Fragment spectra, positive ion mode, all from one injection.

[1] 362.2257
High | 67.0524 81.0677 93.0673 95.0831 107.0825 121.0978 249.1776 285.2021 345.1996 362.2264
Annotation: Precursor loses NH3 to 345.1996. Eluted at 5.4 min.

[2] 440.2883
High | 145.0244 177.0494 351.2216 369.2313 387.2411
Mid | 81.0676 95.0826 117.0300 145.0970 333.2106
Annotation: Low-mass fragments fit 145.0970 C6H13N2O2+. Eluted at 5.4 min.

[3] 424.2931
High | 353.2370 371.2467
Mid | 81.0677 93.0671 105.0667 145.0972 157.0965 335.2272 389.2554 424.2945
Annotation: Precursor loses H2O + NH3 to 389.2554. Low-mass fragments fit 145.0972 C6H13N2O2+. Eluted at 5.4 min.

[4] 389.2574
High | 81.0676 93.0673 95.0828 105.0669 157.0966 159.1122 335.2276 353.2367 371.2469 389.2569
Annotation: Precursor loses H2O to 371.2469, 2 H2O to 353.2367. Eluted at 5.4 min.

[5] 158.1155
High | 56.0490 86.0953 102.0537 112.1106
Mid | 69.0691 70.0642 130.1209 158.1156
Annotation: Precursor loses CH2O2 to 112.1106, C4H8 to 102.0537. Low-mass fragments fit 56.0490 C3H6N+. Eluted at 5.5 min.

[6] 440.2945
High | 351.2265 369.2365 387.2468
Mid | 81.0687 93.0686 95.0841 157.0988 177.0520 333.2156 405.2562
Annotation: Precursor loses H2O + NH3 to 405.2562. Eluted at 5.5 min.

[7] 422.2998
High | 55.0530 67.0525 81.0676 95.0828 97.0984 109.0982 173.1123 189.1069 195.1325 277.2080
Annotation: Not annotated. Eluted at 5.4 min.

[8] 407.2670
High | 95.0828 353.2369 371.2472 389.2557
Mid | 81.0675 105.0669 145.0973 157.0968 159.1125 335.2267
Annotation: Precursor loses H2O to 389.2557. Low-mass fragments fit 159.1125 C7H15N2O2+, 157.0968 C7H13N2O2+, 145.0973 C6H13N2O2+. Eluted at 5.4 min.

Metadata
Source: Mus musculus
Mass spectrometer: Q Exactive
Dataset: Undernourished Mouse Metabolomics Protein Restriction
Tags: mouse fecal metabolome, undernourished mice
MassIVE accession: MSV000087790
